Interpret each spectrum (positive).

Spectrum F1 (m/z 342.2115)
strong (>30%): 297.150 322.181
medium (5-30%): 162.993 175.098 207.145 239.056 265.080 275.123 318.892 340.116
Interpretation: Unassigned. RT 2.2 min.

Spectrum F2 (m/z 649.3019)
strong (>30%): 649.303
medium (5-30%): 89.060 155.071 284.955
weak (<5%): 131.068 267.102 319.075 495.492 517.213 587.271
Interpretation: Small ions: 155.071 C8H11O3+, 89.060 C4H9O2+. RT 3.0 min.

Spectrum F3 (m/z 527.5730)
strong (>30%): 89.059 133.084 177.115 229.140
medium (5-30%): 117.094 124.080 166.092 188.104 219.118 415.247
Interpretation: Small ions: 89.059 C4H9O2+. RT 4.0 min.

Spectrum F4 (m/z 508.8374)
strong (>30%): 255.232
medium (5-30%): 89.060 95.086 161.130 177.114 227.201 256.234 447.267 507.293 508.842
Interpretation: Small ions: 95.086 C7H11+, 89.060 C4H9O2+. RT 6.7 min.

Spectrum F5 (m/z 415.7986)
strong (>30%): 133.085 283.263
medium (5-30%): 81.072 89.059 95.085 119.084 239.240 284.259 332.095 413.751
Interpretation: Small ions: 95.085 C7H11+, 89.059 C4H9O2+. RT 7.4 min.

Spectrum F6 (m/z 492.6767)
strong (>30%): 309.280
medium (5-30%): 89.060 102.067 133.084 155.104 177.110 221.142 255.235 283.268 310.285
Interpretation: Small ions: 89.060 C4H9O2+. RT 7.4 min.

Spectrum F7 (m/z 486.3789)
strong (>30%): 202.107 [C9H16NO4+] 311.294 [C20H39O2+]
medium (5-30%): 89.061 142.086 [C7H12NO2+] 184.097 [C9H14NO3+] 203.112 220.119 227.201 [C14H27O2+] 312.299 486.383 [C27H52NO6+ (precursor)]
Interpretation: Tentative composition C27H52NO6+. RT 7.9 min.

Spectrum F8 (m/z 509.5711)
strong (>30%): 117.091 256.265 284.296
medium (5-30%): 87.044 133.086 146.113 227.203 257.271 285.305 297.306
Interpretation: Small ions: 117.091 C6H13O2+, 87.044 C4H7O2+. RT 8.5 min.

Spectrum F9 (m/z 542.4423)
strong (>30%): 202.108 [C9H16NO4+] 542.443 [C31H60NO6+ (precursor)]
medium (5-30%): 83.085 [C6H11+] 87.044 [C4H7O2+] 184.099 203.107 [C13H15O2+] 220.121 309.279 [C20H37O2+] 311.295 [C20H39O2+] 540.535
Interpretation: Tentative composition C31H60NO6+. RT 8.9 min.

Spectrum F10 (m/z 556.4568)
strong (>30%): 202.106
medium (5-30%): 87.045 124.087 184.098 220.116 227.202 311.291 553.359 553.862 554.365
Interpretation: Small ions: 87.045 C4H7O2+. RT 9.1 min.

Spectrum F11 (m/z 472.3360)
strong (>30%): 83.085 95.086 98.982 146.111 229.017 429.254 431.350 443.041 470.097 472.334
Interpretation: Small ions: 95.086 C7H11+, 83.085 C6H11+. RT 9.3 min.

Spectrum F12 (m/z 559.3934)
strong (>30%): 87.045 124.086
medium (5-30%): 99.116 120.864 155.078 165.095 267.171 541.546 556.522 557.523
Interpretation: Small ions: 124.086 C6H10N3+, 99.116 C7H15+. RT 9.5 min.

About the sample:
Organism: Homo sapiens
Instrument: maXis impact HD
Material: stool (fecal swab)
Extract: 90% ethanol-water
Method: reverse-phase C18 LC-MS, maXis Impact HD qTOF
Dataset: American Gut Phase 1 - Metabolomics
